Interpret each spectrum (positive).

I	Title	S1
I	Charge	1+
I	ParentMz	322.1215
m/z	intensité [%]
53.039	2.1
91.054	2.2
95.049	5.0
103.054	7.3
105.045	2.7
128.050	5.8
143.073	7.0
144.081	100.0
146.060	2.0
Ranked ion formulas (unconfirmed): C15H20N3O3S+ (score 0.46, explains 88%). Small ions: 144.081 C10H10N+, 128.050 C9H6N+, 103.054 C8H7+. RT = 83 s Energy setting: 53.

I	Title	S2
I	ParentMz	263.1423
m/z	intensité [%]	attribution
56.050	10.0	C3H6N+
61.011	7.8	C2H5S+
69.070	15.5	C5H9+
70.065	4.5	C4H8N+
86.097	100.0	C5H12N+
92.004	7.8
104.053	7.6	C4H10NS+
133.032	4.1	C5H9O2S+
150.058	13.7	C5H12NO2S+
229.794	2.0
263.143	20.7	C11H23N2O3S+ (precursor)
C11H23N2O3S+; most likely C11H22N2O3S as [M+H]+. No structure assigned. Likely class: Carboxylic acids and derivatives. RT = 474 s Energy setting: 53.
Candidates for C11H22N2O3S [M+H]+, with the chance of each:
  Leu-met, CSCCC(NC(=O)C(N)CC(C)C)C(=O)O: 0.17
  H-Ile-Met-OH, CCC(C)C(N)C(=O)NC(CCSC)C(=O)O: 0.07
  none of these: 0.76

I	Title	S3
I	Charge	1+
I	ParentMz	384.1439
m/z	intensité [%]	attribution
86.947	7.8
149.060	8.3	C9H9O2+
176.063	16.2	C14H8+•
188.071	32.4	C11H10NO2+
189.071	14.5	C15H9+
190.087	44.5	C11H12NO2+
205.066	11.6	C15H9O+
303.067	16.7
316.022	10.1
320.092	27.7	C19H14NO4+
334.107	15.3	C20H16NO4+
352.119	47.0	C20H18NO5+
384.145	100.0	C21H22NO6+ (precursor)
[M+H]+ of C21H21NO6; best candidate, uncertain: Rhoeadine, COC1OC2c3cc4c(cc3CCN(C)C2c2ccc3c(c21)OCO3)OCO4. Likely class: Amaryllidaceae alkaloids. RT = 221 s Energy setting: 53.
Candidates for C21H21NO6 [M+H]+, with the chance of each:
  Rhoeadine, COC1OC2c3cc4c(cc3CCN(C)C2c2ccc3c(c21)OCO3)OCO4: 0.61
  COC1OC(C2c3cc4c(cc3CCN2C)OCO4)c2ccc3c(c21)OCO3: 0.19
  none of these: 0.20

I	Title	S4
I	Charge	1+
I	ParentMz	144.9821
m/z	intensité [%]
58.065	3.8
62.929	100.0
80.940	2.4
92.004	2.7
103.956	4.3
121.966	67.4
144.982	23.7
Reads as inorganic or metal-containing ion. RT = 404 s Energy setting: 53.

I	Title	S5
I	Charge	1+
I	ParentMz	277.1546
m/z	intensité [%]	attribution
64.971	3.0
70.065	100.0	C4H8N+
120.081	5.3	C8H10N+
180.102	5.2	C10H14NO2+
231.799	3.5
277.155	18.0	C15H21N2O3+ (precursor)
Likely COC(=O)C(Cc1ccccc1)NC(=O)C1CCCN1 or a close isomer (C15H20N2O3, [M+H]+). Likely class: Carboxylic acids and derivatives. RT = 296 s Energy setting: 53.
Candidates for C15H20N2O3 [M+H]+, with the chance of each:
  COC(=O)C(Cc1ccccc1)NC(=O)C1CCCN1: 0.74
  none of these: 0.26

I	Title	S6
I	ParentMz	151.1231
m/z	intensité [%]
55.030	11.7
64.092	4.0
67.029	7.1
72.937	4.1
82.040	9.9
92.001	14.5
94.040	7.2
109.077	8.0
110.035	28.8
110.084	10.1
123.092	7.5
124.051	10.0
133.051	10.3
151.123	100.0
Best ion formula, uncertain: C9H15N2+. This spectrum alone may not be enough to confirm it. The spectrum may be mixed. RT = 266 s Energy setting: 53.

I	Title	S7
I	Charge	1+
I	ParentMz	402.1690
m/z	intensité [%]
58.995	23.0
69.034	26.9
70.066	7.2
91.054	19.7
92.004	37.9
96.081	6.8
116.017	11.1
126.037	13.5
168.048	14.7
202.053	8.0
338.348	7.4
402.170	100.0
Ranked ion formulas (unconfirmed): C17H28N3O6S+ (score 0.42, explains 94%). Small ions: 96.081 C6H10N+, 91.054 C7H7+, 70.066 C4H8N+, 69.034 C4H5O+. RT = 135 s Energy setting: 53.

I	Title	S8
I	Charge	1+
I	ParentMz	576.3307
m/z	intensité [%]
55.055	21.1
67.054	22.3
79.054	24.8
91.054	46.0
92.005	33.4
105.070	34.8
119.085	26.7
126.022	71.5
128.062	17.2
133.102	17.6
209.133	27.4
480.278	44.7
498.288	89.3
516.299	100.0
Small ions: 119.085 C9H11+, 105.070 C8H9+, 91.054 C7H7+, 79.054 C6H7+, 67.054 C5H7+, 55.055 C4H7+. RT = 430 s Energy setting: 53.

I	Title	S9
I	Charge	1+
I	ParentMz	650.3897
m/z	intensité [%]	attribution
67.054	17.8	C5H7+
79.054	21.2	C6H7+
81.070	18.0	C6H9+
91.054	47.2	C7H7+
93.070	29.2	C7H9+
95.086	21.5	C7H11+
105.070	39.7	C8H9+
107.086	21.1	C8H11+
109.101	20.2	C8H13+
119.086	30.0	C9H11+
131.086	17.5	C10H11+
149.096	33.3	C10H13O+
457.332	100.0	C29H45O4+
650.390	57.6	C35H56NO10+ (precursor)
Best ion formula, uncertain: C35H56NO10+. RT = 133 s Energy setting: 53.
Candidates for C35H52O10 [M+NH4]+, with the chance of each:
  CC1CCC2C(CCCCCCCC3C(=O)OC4OC5(C)CCC6C(C)CCC3C46OO5)C(=O)OC3OC4(C)CCC1C32OO4: 0.15
  CCCCCCC1(CC2C(=O)OC3OC4(C)CCC5C(C)CCC2C35OO4)C(=O)OC2OC3(C)CCC4C(C)CCC1C24OO3: 0.07
  none of these: 0.78

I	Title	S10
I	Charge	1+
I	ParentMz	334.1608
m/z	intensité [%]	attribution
56.050	58.9	C3H6N+
57.034	12.2	C3H5O+
58.066	14.8	C3H8N+
74.060	100.0	C3H8NO+
82.874	11.2
92.003	12.6
120.066	17.8	C4H10NO3+
137.962	11.3
180.856	14.7
215.103	22.6	C9H15N2O4+
221.113	16.4	C8H17N2O5+
226.982	11.8
298.140	35.5	C13H20N3O5+
316.152	62.9
C13H24N3O7+; most likely C13H23N3O7 as [M+H]+. No structure assigned. RT = 293 s Energy setting: 53.

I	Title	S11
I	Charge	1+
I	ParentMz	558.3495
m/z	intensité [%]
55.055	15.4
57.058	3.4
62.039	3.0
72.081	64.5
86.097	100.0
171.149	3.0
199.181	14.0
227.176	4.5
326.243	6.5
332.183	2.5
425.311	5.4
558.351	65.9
Small ions: 86.097 C5H12N+, 72.081 C4H10N+, 55.055 C4H7+. RT = 472 s Energy setting: 53.

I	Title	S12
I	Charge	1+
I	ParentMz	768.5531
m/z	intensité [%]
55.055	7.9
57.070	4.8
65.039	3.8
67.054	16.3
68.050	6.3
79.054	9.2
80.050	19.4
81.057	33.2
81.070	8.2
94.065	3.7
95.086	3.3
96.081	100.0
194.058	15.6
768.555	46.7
Small ions: 96.081 C6H10N+, 81.070 C6H9+, 80.050 C5H6N+, 79.054 C6H7+, 68.050 C4H6N+, 67.054 C5H7+, 55.055 C4H7+. RT = 465 s Energy setting: 53.

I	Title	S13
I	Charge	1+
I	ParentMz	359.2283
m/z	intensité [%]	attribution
55.055	20.5	C4H7+
56.050	22.5	C3H6N+
72.081	91.6	C4H10N+
83.060	50.5	C4H7N2+
84.044	77.1	C4H6NO+
86.097	100.0	C5H12N+
118.086	19.9	C5H12NO2+
143.118	13.4	C7H15N2O+
189.123	13.4	C8H17N2O3+
196.145	13.6	C10H18N3O+
242.149	14.7
341.219	38.7	C16H29N4O4+
342.202	14.7	C16H28N3O5+
359.229	43.6	C16H31N4O5+ (precursor)
[M+H]+ of C16H30N4O5; a weak lead is Gln-Val-Leu, CC(C)CC(NC(=O)C(NC(=O)C(N)CCC(N)=O)C(C)C)C(=O)O or something close to it. RT = 527 s Energy setting: 53.
Candidates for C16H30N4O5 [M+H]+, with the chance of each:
  Gln-Val-Leu, CC(C)CC(NC(=O)C(NC(=O)C(N)CCC(N)=O)C(C)C)C(=O)O: 0.26
  Gln-Val-Ile, CCC(C)C(NC(=O)C(NC(=O)C(N)CCC(N)=O)C(C)C)C(=O)O: 0.07
  none of these: 0.67

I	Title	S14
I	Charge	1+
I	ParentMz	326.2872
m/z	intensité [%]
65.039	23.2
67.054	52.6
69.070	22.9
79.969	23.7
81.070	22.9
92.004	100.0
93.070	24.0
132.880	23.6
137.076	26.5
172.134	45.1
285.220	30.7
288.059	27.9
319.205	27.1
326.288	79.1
Composition C20H40NS+; not identified further. This scan alone may not settle the call. Some main peaks are unassigned, so the spectrum may be mixed. RT = 76 s Energy setting: 53.

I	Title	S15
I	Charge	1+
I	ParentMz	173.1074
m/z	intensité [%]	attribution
67.038	2.1
80.050	2.5	C5H6N+
86.097	28.4
93.058	4.1	C6H7N+•
110.060	2.7
117.057	3.4	C8H7N+•
118.066	13.2	C8H8N+
131.060	9.6	C8H7N2+
132.069	3.2	C8H8N2+•
132.080	3.8	C9H10N+
132.102	6.6
145.076	3.1	C9H9N2+
173.108	100.0	C11H13N2+ (precursor)
Best ion formula, uncertain: C11H13N2+. RT = 263 s Energy setting: 53.

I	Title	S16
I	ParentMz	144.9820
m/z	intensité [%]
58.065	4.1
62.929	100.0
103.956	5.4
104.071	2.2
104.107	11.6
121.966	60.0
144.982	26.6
Reads as inorganic or metal-containing ion. RT = 482 s Energy setting: 53.

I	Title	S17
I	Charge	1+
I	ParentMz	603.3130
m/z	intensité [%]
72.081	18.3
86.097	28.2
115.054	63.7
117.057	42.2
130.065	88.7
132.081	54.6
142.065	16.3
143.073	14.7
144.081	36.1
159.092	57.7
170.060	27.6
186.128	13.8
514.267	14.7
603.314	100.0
Ranked ion formulas (unconfirmed): C28H47N2O12+ (score 0.36, explains 100%). Small ions: 159.092 C10H11N2+, 144.081 C10H10N+, 142.065 C10H8N+, 132.081 C9H10N+, 130.065 C9H8N+, 115.054 C9H7+, 86.097 C5H12N+, 72.081 C4H10N+. RT = 511 s Energy setting: 53.

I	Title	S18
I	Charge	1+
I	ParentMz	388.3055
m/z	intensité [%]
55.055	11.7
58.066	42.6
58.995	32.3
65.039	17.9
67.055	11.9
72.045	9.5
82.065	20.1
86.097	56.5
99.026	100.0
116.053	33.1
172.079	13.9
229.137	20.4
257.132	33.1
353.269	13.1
Composition C21H42NO5+; not identified further. Another ion of the same compound would help confirm this. The spectrum may be mixed. RT = 59 s Energy setting: 53.

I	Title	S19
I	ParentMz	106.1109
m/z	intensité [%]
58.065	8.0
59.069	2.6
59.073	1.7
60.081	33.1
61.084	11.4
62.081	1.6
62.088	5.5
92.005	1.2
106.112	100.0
Small ions: 60.081 C3H10N+. RT = 481 s Energy setting: 53.

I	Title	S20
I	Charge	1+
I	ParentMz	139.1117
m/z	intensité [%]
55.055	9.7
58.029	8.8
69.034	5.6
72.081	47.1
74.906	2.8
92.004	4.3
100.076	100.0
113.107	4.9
Composition C9H15O+; not identified further. This scan alone may not settle the call. Some main peaks are unassigned, so the spectrum may be mixed. RT = 136 s Energy setting: 53.

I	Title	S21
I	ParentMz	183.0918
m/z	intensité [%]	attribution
58.066	5.3
92.002	2.9
114.122	2.0
115.055	49.4	C9H7+
129.070	2.8	C10H9+
163.136	1.8
168.068	6.0	C11H8N2+•
177.803	1.7
180.158	2.1
183.092	100.0	C12H11N2+ (precursor)
[M+H]+ of C12H10N2; best candidate, uncertain: Harman, Cc1nccc2c1[nH]c1ccccc12. RT = 266 s Energy setting: 53.
Candidates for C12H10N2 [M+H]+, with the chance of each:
  Harman, Cc1nccc2c1[nH]c1ccccc12: 0.63
  none of these: 0.37

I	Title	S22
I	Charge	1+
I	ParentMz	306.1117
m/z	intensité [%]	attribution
56.050	78.2	C3H6N+
58.066	33.3	C3H8N+
58.996	26.9	C2H3S+
61.011	94.9	C2H5S+
65.039	17.8	C5H5+
70.065	23.4	C4H8N+
74.024	21.6	C2H4NO2+
87.056	22.1	C3H7N2O+
92.005	16.9
98.061	17.1	C5H8NO+
99.027	48.5	C5H7S+
104.053	45.1	C4H10NS+
133.061	100.0	C4H9N2O3+
306.114	41.3	C11H20N3O5S+ (precursor)
[M+H]+ of C11H19N3O5S; a weak lead is N(alpha)-acetyl-methionyl-asparagine, CSCCC(NC(C)=O)C(=O)NC(CC(N)=O)C(=O)O or something close to it. RT = 227 s Energy setting: 53.
Candidates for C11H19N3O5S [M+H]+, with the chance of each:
  N(alpha)-acetyl-methionyl-asparagine, CSCCC(NC(C)=O)C(=O)NC(CC(N)=O)C(=O)O: 0.67
  none of these: 0.33

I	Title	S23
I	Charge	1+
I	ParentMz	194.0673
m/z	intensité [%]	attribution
53.039	13.3	C4H5+
55.029	13.9	C2H3N2+
57.045	14.2	C2H5N2+
86.888	12.3
92.005	40.6
92.050	25.2
108.082	14.6
136.075	16.9	C6H8N4+•
153.066	31.3
154.050	100.0
166.073	64.0	C6H8N5O+
167.057	60.9	C6H7N4O2+
194.067	34.6	C7H8N5O2+ (precursor)
Best ion formula, uncertain: C7H8N5O2+. This spectrum alone may not be enough to confirm it. RT = 112 s Energy setting: 53.
Candidates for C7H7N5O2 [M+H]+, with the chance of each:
  Cn1c(NC=O)nc2nc[nH]c2c1=O (in silico): 0.08
  N-(9-methyl-6-oxo-1H-purin-2-yl)formamide, Cn1cnc2c(=O)[nH]c(NC=O)nc21: 0.04
  CN(C=O)c1nc2nc[nH]c2c(=O)[nH]1 (in silico): 0.04
  none of these: 0.84

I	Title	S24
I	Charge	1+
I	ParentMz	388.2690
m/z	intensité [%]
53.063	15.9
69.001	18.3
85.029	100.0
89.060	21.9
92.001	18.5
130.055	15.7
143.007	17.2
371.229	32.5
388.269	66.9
Small ions: 89.060 C4H9O2+, 85.029 C4H5O2+. RT = 341 s Energy setting: 53.

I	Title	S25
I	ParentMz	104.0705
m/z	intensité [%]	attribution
58.066	100.0	C3H8N+
60.081	6.7	C3H10N+
104.071	16.4	C4H10NO2+ (precursor)
C4H10NO2+; most likely C4H9NO2 as [M+H]+. No structure assigned. Likely class: Carboxylic acids and derivatives. RT = 83 s Energy setting: 53.
Candidates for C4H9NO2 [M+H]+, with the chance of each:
  Dimethylglycine, CN(C)CC(=O)O: 0.27
  N-Ethylglycine, CCNCC(=O)O: 0.05
  2-aminobutyric acid, CCC(N)C(=O)O: 0.04
  none of these: 0.64

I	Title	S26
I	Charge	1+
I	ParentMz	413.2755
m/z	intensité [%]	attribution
70.065	100.0	C4H8N+
86.097	25.4	C5H12N+
187.108	47.0	C8H15N2O3+
413.276	7.5	C20H37N4O5+ (precursor)
[M+H]+ of C20H36N4O5; a weak lead is CCC(C)C(NC(=O)C(N)CC(C)C)C(=O)N1CCCC1C(=O)NC(C)C(=O)O or something close to it. Likely class: Polypeptides. RT = 446 s Energy setting: 53.
Candidates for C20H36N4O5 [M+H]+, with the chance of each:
  CCC(C)C(NC(=O)C(N)CC(C)C)C(=O)N1CCCC1C(=O)NC(C)C(=O)O: 0.18
  CCC(C)C(N)C(=O)NC(C(=O)N1CCCC1C(=O)NC(C)C(=O)O)C(C)CC (in silico): 0.06
  none of these: 0.76

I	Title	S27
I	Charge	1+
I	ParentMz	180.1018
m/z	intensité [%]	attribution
67.055	4.3	C5H7+
80.050	3.9	C5H6N+
92.000	3.1
92.005	5.1
92.110	5.1
106.065	4.5	C7H8N+
109.053	4.1	C6H7NO+•
113.111	3.1
119.073	4.8	C8H9N+•
133.052	15.5	C8H7NO+•
134.096	4.4	C9H12N+
147.068	4.1	C9H9NO+•
162.092	8.6	C10H12NO+
180.102	100.0	C10H14NO2+ (precursor)
C10H14NO2+; most likely C10H13NO2 as [M+H]+. No structure assigned. RT = 364 s Energy setting: 53.

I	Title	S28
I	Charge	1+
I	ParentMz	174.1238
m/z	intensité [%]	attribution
57.793	4.6
60.304	5.1
71.061	23.1	C3H7N2+
87.044	25.0	C4H7O2+
112.157	5.9
150.667	6.4
174.124	100.0	C7H16N3O2+ (precursor)
C7H16N3O2+; most likely C7H15N3O2 as [M+H]+. No structure assigned. RT = 384 s Energy setting: 53.

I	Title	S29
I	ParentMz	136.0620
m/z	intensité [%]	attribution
74.904	10.8
119.036	18.6	C5H3N4+
136.062	100.0	C5H6N5+ (precursor)
Composition C5H6N5+; not identified further. This scan alone may not settle the call. RT = 254 s Energy setting: 53.

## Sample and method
Organism: Mus musculus
Instrument: Thermo Q Exactive Orbitrap
Material: duodenum intestinal content
Sample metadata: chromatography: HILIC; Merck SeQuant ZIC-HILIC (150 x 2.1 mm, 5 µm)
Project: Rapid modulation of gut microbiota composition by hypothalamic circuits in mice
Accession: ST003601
